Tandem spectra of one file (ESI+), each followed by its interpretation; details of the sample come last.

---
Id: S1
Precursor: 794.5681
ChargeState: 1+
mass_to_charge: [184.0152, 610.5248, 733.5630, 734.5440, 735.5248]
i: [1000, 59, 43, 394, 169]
Tentative composition C45H81NO8P+. Elutes at 18.2 min.
Peaks: 184.0152 = C7H7NO3P+; 734.5440 = C43H77NO6P+ (loss of C2H4O2)

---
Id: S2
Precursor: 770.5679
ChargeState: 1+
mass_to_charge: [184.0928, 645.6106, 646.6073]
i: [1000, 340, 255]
Tentative composition C43H81NO8P+. Elutes at 18.2 min.

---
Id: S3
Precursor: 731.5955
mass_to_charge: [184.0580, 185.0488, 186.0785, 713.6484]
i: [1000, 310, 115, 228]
Tentative composition C41H82N2O6P+. The selected precursor is its M+2 isotope peak. Elutes at 18.6 min.

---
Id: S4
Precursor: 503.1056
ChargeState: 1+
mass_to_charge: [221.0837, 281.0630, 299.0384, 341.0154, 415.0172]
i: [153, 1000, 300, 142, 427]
Reads as siloxane background ion. A better scan would help confirm this. Estimated probability 0.93. Elutes at 18.8 min.

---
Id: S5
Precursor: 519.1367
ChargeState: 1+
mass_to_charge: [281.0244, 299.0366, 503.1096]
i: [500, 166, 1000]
Reads as siloxane background ion. A better scan would help confirm this. Estimated probability 0.93. Elutes at 18.8 min.

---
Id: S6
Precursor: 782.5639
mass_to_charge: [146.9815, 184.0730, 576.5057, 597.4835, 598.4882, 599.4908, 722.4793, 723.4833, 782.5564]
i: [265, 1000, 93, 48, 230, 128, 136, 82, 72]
Tentative composition C44H81NO8P+. Class: Glycerophospholipids. Estimated probability 0.70. Elutes at 19.1 min.
Peaks: 184.0730 = C5H15NO4P+; 597.4835 = C32H70O7P+; 599.4908 = C38H65NO4+•

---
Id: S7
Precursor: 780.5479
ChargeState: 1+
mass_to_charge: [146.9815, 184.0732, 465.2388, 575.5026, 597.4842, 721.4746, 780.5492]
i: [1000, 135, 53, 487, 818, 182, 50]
Ion C42H80NNaO8P+, likely [M+Na]+ of C42H80NO8P; structure open. Class: Glycerophospholipids. Estimated probability 0.83. Elutes at 19.2 min.
Peaks: 146.9815 = C2H5NaO4P+; 465.2388 = C23H39NaO6P+; 575.5026 = C37H67O4+; 721.4746 = C39H71NaO8P+ (loss of C3H9N); 780.5492 = precursor

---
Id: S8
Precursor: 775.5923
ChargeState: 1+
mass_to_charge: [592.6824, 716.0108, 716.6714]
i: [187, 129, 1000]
Tentative composition C42H84N2O8P+. A better scan would help confirm this. Some main peaks are unassigned, so the spectrum may be mixed. Elutes at 19.4 min.

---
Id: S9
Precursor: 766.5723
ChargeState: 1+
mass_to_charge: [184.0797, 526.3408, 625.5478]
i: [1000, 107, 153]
Tentative composition C44H81NO7P+. A better scan would help confirm this. Some main peaks are unassigned, so the spectrum may be mixed. Elutes at 19.7 min.

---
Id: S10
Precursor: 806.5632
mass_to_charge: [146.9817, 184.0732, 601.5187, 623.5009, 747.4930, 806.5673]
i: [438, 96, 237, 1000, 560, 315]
Probably PC 36:3, C44H82NO8P, as [M+Na]+. Estimated probability 0.84. Elutes at 19.7 min.
Peaks: 146.9817 = C2H5NaO4P+; 601.5187 = C39H69O4+; 747.4930 = C41H73NaO8P+ (loss of C3H9N); 806.5673 = precursor

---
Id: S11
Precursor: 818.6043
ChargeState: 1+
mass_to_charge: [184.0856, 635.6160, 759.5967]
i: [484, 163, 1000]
Tentative composition C48H85NO7P+. A better scan would help confirm this. Elutes at 19.8 min.

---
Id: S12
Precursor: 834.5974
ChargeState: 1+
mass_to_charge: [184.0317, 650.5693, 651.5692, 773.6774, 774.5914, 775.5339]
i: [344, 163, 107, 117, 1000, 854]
Ion C48H85NO8P+, likely [M+H]+ of C48H84NO8P; structure open. A better scan would help confirm this. Estimated probability 0.73. Elutes at 19.8 min.
Peaks: 650.5693 = C40H76NO5+; 774.5914 = C47H83O6P+•

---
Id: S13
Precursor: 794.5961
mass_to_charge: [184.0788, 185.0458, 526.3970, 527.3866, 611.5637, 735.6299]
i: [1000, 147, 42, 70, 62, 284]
Tentative composition C46H83NO7P+. The selected precursor is its M+2 isotope peak. Elutes at 19.9 min.

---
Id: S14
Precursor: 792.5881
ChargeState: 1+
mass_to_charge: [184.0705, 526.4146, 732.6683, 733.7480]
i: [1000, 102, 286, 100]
Tentative composition C46H83NO7P+. Elutes at 19.9 min.

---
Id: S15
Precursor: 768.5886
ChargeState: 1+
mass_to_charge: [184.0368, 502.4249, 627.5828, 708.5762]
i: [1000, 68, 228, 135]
Tentative composition C44H83NO7P+. A better scan would help confirm this. Estimated probability 0.74. Elutes at 20.2 min.
Peaks: 184.0368 = C4H11NO5P+; 502.4249 = C32H56NO3+; 627.5828 = C39H80O3P+

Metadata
Source: Homo sapiens
MS platform: LTQ Velos ETD
Study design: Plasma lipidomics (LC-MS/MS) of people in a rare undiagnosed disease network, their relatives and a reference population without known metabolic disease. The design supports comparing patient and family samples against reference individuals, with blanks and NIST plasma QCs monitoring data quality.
Method: LC-MS/MS lipidomics positive mode
Material: blood plasma
Clinical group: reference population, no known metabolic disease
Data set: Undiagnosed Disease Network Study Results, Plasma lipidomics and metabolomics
